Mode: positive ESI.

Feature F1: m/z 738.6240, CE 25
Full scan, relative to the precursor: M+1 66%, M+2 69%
{81.0703 <372> C6H9+; 83.0859 <152> C6H11+; 95.0857 <225> C7H11+; 109.1015 <251> C8H13+; 239.2372 <132> C16H31O+; 313.2726 <277>; 423.3455 <196>; 439.3398 <789>; 465.3563 <955> C28H49O5+; 467.3698 <281>; 549.4872 <194> C35H65O4+; 551.5000 <154>; 575.5020 <1000> C37H67O4+; 577.5179 <724> C37H69O4+}
-> Best ion formula, uncertain: C44H84NO7+. (p = 0.54). Observed at 12.1 min.

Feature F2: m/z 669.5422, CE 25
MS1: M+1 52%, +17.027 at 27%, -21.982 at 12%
{331.2601 <6> C20H36NaO2+; 339.2883 <16> C19H40NaO3+; 361.2691 <9>; 365.3043 <8>; 387.2853 <10>; 669.5408 <1000> precursor}
-> Ion C41H74NaO5+, likely [M+Na]+ of C41H74O5; structure open. Likely class: Glycerolipids. (p = 0.74). Observed at 12.1 min.

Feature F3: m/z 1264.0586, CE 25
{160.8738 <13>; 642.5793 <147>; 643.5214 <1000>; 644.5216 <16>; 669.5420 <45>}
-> Best ion formula, uncertain: C78H144NaO10+. This ion alone may not settle the call. Some main peaks are unassigned, so the spectrum may be mixed. Observed at 12.2 min.

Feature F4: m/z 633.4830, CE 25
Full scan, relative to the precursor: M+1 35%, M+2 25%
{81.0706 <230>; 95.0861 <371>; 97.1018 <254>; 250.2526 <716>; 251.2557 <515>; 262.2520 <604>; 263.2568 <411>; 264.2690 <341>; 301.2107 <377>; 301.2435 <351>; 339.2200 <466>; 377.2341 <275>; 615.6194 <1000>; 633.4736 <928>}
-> Fragments with one fitting formula: 97.1018 C7H13+, 95.0861 C7H11+, 81.0706 C6H9+. Observed at 12.0 min.

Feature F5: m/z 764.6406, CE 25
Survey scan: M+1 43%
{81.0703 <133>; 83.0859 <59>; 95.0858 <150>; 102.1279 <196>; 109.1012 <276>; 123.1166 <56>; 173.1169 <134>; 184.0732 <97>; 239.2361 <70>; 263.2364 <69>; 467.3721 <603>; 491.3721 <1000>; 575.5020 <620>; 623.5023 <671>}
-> Fragments with one fitting formula: 123.1166 C9H15+, 109.1012 C8H13+, 102.1279 C6H16N+, 95.0858 C7H11+, 83.0859 C6H11+, 81.0703 C6H9+. Observed at 11.9 min.

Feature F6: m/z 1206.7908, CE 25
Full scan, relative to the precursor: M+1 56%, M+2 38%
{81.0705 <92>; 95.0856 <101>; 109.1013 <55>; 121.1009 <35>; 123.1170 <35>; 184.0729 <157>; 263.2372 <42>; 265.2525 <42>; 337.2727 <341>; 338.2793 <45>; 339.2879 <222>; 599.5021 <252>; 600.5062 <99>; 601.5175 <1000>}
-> Best ion formula, uncertain: C63H118NO16P2+. Some main peaks are unassigned, so the spectrum may be mixed. Observed at 12.1 min.

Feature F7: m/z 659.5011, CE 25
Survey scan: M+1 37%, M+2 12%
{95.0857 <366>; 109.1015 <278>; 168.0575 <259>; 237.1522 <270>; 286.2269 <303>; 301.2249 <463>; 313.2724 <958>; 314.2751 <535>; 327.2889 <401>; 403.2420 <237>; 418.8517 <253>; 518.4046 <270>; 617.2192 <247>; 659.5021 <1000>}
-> Best ion formula, uncertain: C37H72O7P+. This scan alone may not settle the call. Observed at 12.2 min.

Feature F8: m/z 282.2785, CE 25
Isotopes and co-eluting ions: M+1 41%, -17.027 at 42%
{81.0703 <39> C6H9+; 83.0858 <70> C6H11+; 95.0857 <37> C7H11+; 97.1014 <78> C7H13+; 100.0756 <34> C5H10NO+; 109.1012 <49> C8H13+; 111.1168 <47> C8H15+; 114.0914 <41> C6H12NO+; 121.1012 <42> C9H13+; 135.1168 <42> C10H15+; 149.1323 <43> C11H17+; 247.2411 <99>; 265.2516 <107>; 282.2784 <1000> precursor}
-> Ion formula C18H36NO+; adduct and structure open. Likely class: Fatty Acyls. (p = 1.00). Observed at 12.1 min.

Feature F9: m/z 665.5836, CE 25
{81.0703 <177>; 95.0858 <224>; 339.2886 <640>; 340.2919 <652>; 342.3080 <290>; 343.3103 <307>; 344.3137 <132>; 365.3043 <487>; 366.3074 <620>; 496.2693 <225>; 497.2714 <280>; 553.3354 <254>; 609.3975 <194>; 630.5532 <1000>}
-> Fragments with one fitting formula: 95.0858 C7H11+, 81.0703 C6H9+. Observed at 12.1 min.

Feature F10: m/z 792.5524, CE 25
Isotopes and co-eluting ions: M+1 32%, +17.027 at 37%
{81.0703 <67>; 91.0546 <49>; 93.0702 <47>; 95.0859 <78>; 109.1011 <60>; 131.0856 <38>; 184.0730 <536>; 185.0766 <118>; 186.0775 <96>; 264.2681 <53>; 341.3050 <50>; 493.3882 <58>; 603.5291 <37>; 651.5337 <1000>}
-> Best ion formula, uncertain: C45H79NO8P+. Observed at 12.1 min.

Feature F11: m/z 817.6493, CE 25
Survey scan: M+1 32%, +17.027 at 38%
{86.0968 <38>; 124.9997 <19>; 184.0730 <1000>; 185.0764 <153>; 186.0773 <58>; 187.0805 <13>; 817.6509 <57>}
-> Lipid PC 38:1 (C46H90NO8P, [M+H]+); chains and positions are not fixed. The selected precursor is its M+1 isotope peak. (p = 0.93). Observed at 12.0 min.

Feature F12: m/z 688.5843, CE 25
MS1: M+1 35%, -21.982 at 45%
{81.0702 <195> C6H9+; 83.0859 <96> C6H11+; 85.1015 <104> C6H13+; 95.0859 <227> C7H11+; 97.1014 <105> C7H13+; 109.1012 <161> C8H13+; 121.1010 <94> C9H13+; 131.0856 <93> C10H11+; 313.2794 <277>; 339.2889 <99> C21H39O3+; 341.3042 <1000> C21H41O3+; 367.3200 <353> C23H43O3+; 387.2876 <336>; 653.5643 <312>}
-> Best ion formula, uncertain: C43H78NO5+. Observed at 12.0 min.

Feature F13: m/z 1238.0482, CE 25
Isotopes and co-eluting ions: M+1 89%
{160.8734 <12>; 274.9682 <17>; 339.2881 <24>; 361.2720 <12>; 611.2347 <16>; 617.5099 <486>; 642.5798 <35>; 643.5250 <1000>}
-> Best ion formula, uncertain: C78H141O10+. This ion alone may not settle the call. Some main peaks are unassigned, so the spectrum may be mixed. Observed at 12.1 min.

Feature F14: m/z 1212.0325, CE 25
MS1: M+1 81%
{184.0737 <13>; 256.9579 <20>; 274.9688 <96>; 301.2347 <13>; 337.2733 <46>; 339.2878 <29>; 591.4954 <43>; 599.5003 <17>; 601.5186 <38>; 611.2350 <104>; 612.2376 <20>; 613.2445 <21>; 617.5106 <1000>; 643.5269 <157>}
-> Ion formula C74H140NaO10+; adduct and structure open. This ion alone may not settle the call. Some main peaks are unassigned, so the spectrum may be mixed. Observed at 12.1 min.

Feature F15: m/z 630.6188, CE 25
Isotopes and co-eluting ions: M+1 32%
{81.0703 <60> C6H9+; 83.0860 <45> C6H11+; 93.0702 <29>; 95.0858 <55> C7H11+; 97.1014 <47> C7H13+; 107.0856 <25>; 109.1013 <40>; 121.1012 <45> C9H13+; 135.1166 <36>; 252.2683 <29>; 264.2679 <337> C18H34N+; 282.2780 <47>; 390.3721 <162> C26H48NO+; 612.6069 <1000> C42H78NO+ (H2O lost)}
-> Best ion formula, uncertain: C42H80NO2+. (p = 0.79). Observed at 12.1 min.

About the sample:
Mass spectrometer: Thermo Q Exactive Plus Orbitrap
Run type: pooled QC
Method: positive mode, reversed phase C18
This injection: material: Liver; chromatography: Reversed phase; ACQUITY UPLC CSH C18 (100 x 2.1mm,1.7um)
Title: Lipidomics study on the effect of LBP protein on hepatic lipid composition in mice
